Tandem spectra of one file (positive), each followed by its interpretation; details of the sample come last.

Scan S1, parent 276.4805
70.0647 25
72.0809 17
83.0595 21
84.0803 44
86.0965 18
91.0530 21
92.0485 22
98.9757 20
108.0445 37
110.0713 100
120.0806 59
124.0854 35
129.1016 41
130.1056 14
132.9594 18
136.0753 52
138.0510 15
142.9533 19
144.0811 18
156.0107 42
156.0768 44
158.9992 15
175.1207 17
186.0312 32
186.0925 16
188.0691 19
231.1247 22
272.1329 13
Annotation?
Low-mass fragments fit 72.0809 C4H10N+, 70.0647 C4H8N+. Possible markers: 70.0647 (proline immonium). Formula: undetermined. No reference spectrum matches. tR 122 s.

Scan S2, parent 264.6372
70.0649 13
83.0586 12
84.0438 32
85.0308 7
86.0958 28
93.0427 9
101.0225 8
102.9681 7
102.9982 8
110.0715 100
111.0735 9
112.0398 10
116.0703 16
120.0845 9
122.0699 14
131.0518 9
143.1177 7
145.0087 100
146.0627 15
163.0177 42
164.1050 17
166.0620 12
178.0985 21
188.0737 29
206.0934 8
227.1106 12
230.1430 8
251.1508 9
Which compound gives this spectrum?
Formula: undetermined. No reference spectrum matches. tR 78 s.

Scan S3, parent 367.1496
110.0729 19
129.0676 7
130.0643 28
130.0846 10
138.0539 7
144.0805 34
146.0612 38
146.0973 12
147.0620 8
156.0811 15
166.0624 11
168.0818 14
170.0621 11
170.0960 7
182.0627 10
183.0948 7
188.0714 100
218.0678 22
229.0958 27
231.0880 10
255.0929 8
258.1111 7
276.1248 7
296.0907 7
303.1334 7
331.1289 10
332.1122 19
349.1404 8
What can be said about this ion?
Tentatively 1-beta-D-Glucopyranosyl-L-tryptophan, NC(Cc1cn(C2OC(CO)C(O)C(O)C2O)c2ccccc12)C(=O)O (C17H22N2O7, [M+H]+). Likely class: Nucleoside and nucleotide analogues. tR 99 s.
Chance of each structure for C17H22N2O7 [M+H]+: 0.67 1-beta-D-Glucopyranosyl-L-tryptophan, NC(Cc1cn(C2OC(CO)C(O)C(O)C2O)c2ccccc12)C(=O)O; 0.09 Tryptophan 2-C-mannoside, NC(Cc1c(C2OC(CO)C(O)C(O)C2O)[nH]c2ccccc12)C(=O)O; 0.24 none of these
Fragment ions: m/z 130.0643 C9H8N+; m/z 138.0539 C7H8NO2+; m/z 144.0805 C10H10N+; m/z 146.0973 C10H12N+; m/z 156.0811 C11H10N+; m/z 166.0624 C9H10O3+•; m/z 170.0960 C12H12N+ (C5H11NO7 lost); m/z 188.0714 C11H10NO2+ (C6H13NO5 lost); m/z 218.0678 C11H10N2O3+•; m/z 229.0958 C13H13N2O2+ (C4H10O5 lost); m/z 258.1111 C15H16NO3+ (C2H7NO4 lost); m/z 296.0907 C17H14NO4+ (H9NO3 lost); m/z 303.1334 C16H19N2O4+ (CH2O2 + H2O lost); m/z 331.1289 C17H19N2O5+ (2 H2O lost); m/z 332.1122 C17H18NO6+ (H2O + NH3 lost); m/z 349.1404 C17H21N2O6+ (H2O lost)

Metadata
MS platform: impact
Preparation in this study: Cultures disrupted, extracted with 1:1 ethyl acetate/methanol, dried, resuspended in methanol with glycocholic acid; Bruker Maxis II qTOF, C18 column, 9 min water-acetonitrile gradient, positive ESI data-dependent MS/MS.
This injection: run type: medium control; medium: LB; setting: static 24-well plate, 37 C; time: 72 h
Dataset: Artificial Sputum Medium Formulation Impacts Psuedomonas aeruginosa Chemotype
Tags: artificial sputum medium, ASM, Biofilm
